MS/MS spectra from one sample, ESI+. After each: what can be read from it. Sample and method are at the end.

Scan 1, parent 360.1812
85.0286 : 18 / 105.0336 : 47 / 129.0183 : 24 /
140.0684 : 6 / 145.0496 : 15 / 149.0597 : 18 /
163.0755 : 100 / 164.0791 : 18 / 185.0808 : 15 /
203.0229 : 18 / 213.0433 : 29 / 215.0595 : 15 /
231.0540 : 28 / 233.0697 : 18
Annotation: Ion formula probably C20H26NO5+. Class: Benzene and substituted derivatives. Observed at 0.8 min.
Peak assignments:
- m/z 85.0286 C4H5O2+
- m/z 105.0336 C7H5O+
- m/z 129.0183 C5H5O4+
- m/z 145.0496 C6H9O4+
- m/z 149.0597 C9H9O2+
- m/z 163.0755 C10H11O2+
- m/z 185.0808 C9H13O4+
- m/z 213.0433 C12H7NO3+•
- m/z 231.0540 C12H9NO4+•
- m/z 233.0697 C12H11NO4+•

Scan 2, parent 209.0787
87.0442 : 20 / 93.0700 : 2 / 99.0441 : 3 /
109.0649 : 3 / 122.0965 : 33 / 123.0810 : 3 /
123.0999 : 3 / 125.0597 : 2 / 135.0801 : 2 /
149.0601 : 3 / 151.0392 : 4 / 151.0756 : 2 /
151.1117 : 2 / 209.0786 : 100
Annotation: Ion formula C9H14NaO4+; adduct and structure open. This ion alone may not settle the call. Observed at 0.8 min.

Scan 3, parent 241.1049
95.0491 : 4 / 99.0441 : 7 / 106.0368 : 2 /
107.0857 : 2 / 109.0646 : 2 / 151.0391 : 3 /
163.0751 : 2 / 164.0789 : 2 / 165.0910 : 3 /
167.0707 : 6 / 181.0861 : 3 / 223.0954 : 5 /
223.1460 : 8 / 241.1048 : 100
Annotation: Ion C10H18NaO5+, likely [M+Na]+ of C10H18O5; structure open. This scan alone may not settle the call. Observed at 0.8 min.
Peak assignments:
- m/z 95.0491 C6H7O+
- m/z 99.0441 C5H7O2+
- m/z 107.0857 C8H11+
- m/z 109.0646 C7H9O+
- m/z 163.0751 C10H11O2+ (loss of H7NaO3)
- m/z 165.0910 C10H13O2+ (loss of H5NaO3)
- m/z 167.0707 C9H11O3+ (loss of CH7NaO2)
- m/z 181.0861 C10H13O3+ (loss of H5NaO2)
- m/z 223.0954 C10H16NaO4+ (loss of H2O)
- m/z 241.1048 C10H18NaO5+ (precursor)

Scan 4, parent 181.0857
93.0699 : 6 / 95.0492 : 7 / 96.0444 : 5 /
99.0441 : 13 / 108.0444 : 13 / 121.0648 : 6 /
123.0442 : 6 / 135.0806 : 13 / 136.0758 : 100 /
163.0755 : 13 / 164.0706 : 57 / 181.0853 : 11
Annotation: Ion formula C10H13O3+; adduct and structure open. This scan alone may not settle the call. Much of the strong signal is not assigned to this ion. Observed at 0.8 min.

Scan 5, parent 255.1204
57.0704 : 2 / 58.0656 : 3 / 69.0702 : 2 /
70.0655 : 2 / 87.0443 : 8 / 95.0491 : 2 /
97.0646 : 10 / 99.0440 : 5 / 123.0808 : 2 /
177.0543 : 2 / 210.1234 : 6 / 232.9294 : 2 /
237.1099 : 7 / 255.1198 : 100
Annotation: Neutral losses: H2O to 237.1099. Small ions: 87.0443 C4H7O2+, 70.0655 C4H8N+, 69.0702 C5H9+, 58.0656 C3H8N+, 57.0704 C4H9+. Commonly read as 70.0655 (proline immonium), though other structures fit. Formula: undetermined. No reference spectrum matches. Observed at 0.9 min.

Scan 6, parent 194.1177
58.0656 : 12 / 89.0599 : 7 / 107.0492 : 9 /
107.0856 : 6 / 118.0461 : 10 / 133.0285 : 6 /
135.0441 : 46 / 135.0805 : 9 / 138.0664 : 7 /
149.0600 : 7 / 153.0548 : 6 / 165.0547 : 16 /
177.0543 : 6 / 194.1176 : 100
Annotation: Ion C11H16NO2+, likely [M+H]+ of C11H15NO2; structure open. Observed at 0.9 min.
Peak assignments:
- m/z 58.0656 C3H8N+
- m/z 107.0492 C7H7O+ (loss of C4H9NO)
- m/z 107.0856 C8H11+ (loss of C3H5NO2)
- m/z 135.0441 C8H7O2+ (loss of C3H9N)
- m/z 135.0805 C9H11O+ (loss of C2H5NO)
- m/z 149.0600 C9H9O2+ (loss of C2H7N)
- m/z 194.1176 C11H16NO2+ (precursor)

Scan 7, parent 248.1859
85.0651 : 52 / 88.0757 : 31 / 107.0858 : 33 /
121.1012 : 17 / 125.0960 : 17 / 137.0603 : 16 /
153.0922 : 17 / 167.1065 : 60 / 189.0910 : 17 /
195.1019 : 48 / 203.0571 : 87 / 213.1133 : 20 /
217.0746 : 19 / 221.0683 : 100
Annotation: Ion formula C12H26NO4+; adduct and structure open. Observed at 0.9 min.

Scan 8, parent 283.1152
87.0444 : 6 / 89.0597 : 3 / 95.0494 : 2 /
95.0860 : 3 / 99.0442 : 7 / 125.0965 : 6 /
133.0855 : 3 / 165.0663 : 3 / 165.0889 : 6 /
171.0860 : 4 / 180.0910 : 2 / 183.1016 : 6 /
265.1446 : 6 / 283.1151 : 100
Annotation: Ion formula probably C12H20NaO6+. Observed at 0.9 min.
Peak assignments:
- m/z 87.0444 C4H7O2+
- m/z 89.0597 C4H9O2+
- m/z 95.0494 C6H7O+
- m/z 95.0860 C7H11+
- m/z 99.0442 C5H7O2+
- m/z 125.0965 C8H13O+
- m/z 133.0855 C6H13O3+
- m/z 165.0889 C8H14NaO2+
- m/z 183.1016 C10H15O3+
- m/z 283.1151 C12H20NaO6+ (precursor)
Possible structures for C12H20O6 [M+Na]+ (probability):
- CC1(C)OCC(C2OC3OC(C)(C)OC3C2O)O1 0.10
- something else 0.90

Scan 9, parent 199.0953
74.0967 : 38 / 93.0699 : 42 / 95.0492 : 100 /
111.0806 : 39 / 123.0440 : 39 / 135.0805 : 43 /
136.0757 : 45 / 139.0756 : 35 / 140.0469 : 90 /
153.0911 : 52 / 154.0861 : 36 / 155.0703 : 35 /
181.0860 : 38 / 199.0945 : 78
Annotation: Neutral losses: H2O to 181.0860. Small ions: 111.0806 C7H11O+, 93.0699 C7H9+. Formula: undetermined. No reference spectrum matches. Observed at 1.0 min.

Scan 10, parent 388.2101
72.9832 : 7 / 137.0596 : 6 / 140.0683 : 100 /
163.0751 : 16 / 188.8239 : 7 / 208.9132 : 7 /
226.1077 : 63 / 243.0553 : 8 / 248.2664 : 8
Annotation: Ion formula probably C22H30NO5+. This scan alone may not settle the call. Much of the strong signal is not assigned to this ion. Observed at 1.0 min.

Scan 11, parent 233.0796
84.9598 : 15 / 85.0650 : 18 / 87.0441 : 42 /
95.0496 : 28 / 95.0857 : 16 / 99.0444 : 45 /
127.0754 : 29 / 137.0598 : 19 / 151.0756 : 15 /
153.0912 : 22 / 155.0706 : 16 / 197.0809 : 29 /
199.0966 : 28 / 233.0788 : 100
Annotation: Ion formula probably C11H14NaO4+. This scan alone may not settle the call. Observed at 1.0 min.
Peak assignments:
- m/z 85.0650 C5H9O+
- m/z 87.0441 C4H7O2+
- m/z 95.0496 C6H7O+
- m/z 95.0857 C7H11+
- m/z 99.0444 C5H7O2+
- m/z 127.0754 C7H11O2+
- m/z 137.0598 C8H9O2+ (loss of C3H5NaO2)
- m/z 151.0756 C9H11O2+ (loss of C2H3NaO2)
- m/z 153.0912 C9H13O2+ (loss of C2HNaO2)
- m/z 155.0706 C8H11O3+ (loss of C3H3NaO)
- m/z 197.0809 C10H13O4+ (loss of CHNa)
- m/z 233.0788 C11H14NaO4+ (precursor)

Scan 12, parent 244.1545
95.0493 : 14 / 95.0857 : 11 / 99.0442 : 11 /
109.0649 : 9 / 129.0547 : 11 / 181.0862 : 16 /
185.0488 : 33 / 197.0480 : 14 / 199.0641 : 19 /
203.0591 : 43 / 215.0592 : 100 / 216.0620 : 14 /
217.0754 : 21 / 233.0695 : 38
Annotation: Ion formula C12H22NO4+; adduct and structure open. This scan alone may not settle the call. Much of the strong signal is not assigned to this ion. Observed at 1.1 min.

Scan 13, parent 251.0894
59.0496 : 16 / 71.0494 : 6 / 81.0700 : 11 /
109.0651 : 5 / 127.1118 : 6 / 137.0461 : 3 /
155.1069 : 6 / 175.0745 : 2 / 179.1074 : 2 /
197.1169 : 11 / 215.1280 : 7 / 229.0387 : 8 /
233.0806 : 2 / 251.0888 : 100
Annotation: Ion formula probably C11H16NaO5+. Observed at 1.1 min.
Peak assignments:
- m/z 59.0496 C3H7O+
- m/z 71.0494 C4H7O+
- m/z 81.0700 C6H9+
- m/z 109.0651 C7H9O+
- m/z 127.1118 C8H15O+
- m/z 155.1069 C9H15O2+ (loss of C2HNaO3)
- m/z 251.0888 C11H16NaO5+ (precursor)

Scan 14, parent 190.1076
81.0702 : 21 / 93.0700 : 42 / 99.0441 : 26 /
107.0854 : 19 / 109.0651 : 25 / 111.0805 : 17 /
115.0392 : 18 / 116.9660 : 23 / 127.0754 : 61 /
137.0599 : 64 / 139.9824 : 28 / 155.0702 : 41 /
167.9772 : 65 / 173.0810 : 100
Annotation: Ion C8H16NO4+, likely [M+NH4]+ of C8H12O4; structure open. This scan alone may not settle the call. Observed at 1.1 min.
Peak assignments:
- m/z 81.0702 C6H9+
- m/z 93.0700 C7H9+ (loss of CH7NO4)
- m/z 99.0441 C5H7O2+ (loss of C3H9NO2)
- m/z 109.0651 C7H9O+ (loss of CH7NO3)
- m/z 111.0805 C7H11O+ (loss of CH5NO3)
- m/z 115.0392 C5H7O3+ (loss of C3H9NO)
- m/z 127.0754 C7H11O2+ (loss of CH5NO2)
- m/z 137.0599 C8H9O2+ (loss of 2 H2O + NH3)
- m/z 155.0702 C8H11O3+ (loss of H2O + NH3)
- m/z 173.0810 C8H13O4+ (loss of NH3)

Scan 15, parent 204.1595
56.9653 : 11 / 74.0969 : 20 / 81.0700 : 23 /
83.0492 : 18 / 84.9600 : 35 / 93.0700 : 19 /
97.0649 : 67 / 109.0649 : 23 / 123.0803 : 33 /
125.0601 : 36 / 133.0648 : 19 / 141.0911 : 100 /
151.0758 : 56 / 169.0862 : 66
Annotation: Ion formula probably C10H22NO3+. Observed at 1.1 min.
Peak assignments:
- m/z 81.0700 C6H9+
- m/z 83.0492 C5H7O+
- m/z 93.0700 C7H9+
- m/z 97.0649 C6H9O+
- m/z 109.0649 C7H9O+ (loss of C3H13NO2)
- m/z 141.0911 C8H13O2+ (loss of C2H9NO)

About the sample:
Organism: Homo sapiens
Mass spectrometer: Q Exactive
Run details: method: C18 reverse phase, positive ESI, Q Exactive; time: day 6; extract: ethanol-water (9:1); material: oral cavity swab
Repository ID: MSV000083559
